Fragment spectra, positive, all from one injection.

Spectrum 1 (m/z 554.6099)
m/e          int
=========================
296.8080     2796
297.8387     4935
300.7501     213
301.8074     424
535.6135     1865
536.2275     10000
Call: Likely inorganic or metal-containing ion. Estimated probability 0.65. tR 67.7 min.

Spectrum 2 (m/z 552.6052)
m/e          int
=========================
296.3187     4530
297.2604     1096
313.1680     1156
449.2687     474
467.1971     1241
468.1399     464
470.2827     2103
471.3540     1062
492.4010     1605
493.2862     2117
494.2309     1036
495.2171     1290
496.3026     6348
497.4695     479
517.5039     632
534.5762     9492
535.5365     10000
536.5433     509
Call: Tentative composition C37H78NO+. A better scan would help confirm this. tR 80.6 min.

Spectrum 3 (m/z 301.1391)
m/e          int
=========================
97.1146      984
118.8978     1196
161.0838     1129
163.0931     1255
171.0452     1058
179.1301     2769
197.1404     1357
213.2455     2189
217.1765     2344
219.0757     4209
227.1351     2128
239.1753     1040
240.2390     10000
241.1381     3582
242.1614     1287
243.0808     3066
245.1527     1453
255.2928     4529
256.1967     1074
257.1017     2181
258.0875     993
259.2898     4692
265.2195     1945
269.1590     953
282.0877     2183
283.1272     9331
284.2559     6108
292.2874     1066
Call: Composition C16H22NaO4+; not identified further. Another ion of the same compound would help confirm this. Some main peaks are unassigned, so the spectrum may be mixed. tR 80.3 min.

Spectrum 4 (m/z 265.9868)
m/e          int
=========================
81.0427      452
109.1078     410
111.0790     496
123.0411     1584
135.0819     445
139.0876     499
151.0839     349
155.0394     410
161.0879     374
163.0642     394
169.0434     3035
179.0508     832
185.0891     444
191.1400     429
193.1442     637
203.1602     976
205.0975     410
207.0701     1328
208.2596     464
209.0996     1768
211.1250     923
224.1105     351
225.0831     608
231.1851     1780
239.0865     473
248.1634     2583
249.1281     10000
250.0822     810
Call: Likely inorganic or metal-containing ion. A better scan would help confirm this. Estimated probability 0.78. tR 68.1 min.

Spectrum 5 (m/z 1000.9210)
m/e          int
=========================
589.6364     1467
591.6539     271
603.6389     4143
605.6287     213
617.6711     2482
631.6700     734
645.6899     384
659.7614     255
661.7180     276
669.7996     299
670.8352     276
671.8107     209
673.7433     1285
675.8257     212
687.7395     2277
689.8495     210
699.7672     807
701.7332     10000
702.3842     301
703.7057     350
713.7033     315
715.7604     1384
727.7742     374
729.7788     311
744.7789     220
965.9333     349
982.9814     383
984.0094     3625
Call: Tentative composition C64H122NO6+. tR 73.5 min.

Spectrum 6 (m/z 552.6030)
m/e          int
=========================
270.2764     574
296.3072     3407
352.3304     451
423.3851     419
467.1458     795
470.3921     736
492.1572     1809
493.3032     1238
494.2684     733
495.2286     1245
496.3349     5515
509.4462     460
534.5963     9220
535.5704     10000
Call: Tentative composition C37H78NO+. tR 77.9 min.

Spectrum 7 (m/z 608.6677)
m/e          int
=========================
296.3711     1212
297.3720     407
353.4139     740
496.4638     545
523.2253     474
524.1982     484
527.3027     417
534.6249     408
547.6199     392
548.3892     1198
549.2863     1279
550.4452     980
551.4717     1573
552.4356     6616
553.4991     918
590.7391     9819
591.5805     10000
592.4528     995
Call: Likely inorganic or metal-containing ion. Estimated probability 0.80. tR 86.1 min.

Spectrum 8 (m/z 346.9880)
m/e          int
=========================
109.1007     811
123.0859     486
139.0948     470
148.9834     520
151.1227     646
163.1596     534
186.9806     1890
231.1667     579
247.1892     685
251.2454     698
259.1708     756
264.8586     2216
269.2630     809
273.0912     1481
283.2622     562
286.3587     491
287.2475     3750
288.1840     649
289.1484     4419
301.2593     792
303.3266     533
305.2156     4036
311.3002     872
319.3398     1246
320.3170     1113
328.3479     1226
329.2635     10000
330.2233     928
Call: Fragments with one fitting formula: 109.1007 C8H13+. No formula scored well. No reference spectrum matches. tR 87.0 min.

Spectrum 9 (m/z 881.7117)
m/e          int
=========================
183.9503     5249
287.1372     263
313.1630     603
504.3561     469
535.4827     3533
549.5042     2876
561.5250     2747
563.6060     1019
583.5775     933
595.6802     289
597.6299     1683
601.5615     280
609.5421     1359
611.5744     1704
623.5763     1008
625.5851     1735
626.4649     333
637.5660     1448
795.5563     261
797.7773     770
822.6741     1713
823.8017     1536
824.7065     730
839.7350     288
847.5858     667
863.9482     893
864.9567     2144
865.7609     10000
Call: Tentative composition C52H99NO7P+. What was isolated is the M+1 isotope of that ion. tR 69.4 min.

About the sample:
Organism: Homo sapiens
Acquired on: LTQ Orbitrap Velos
Study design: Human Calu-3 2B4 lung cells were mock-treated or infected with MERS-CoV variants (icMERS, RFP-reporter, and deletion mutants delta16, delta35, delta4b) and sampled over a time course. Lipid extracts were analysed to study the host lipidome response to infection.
Method: lipidomics, positive mode
Material: Calu-3 2B4 cells
Time: 18 hours
Treatment: mock infection
Data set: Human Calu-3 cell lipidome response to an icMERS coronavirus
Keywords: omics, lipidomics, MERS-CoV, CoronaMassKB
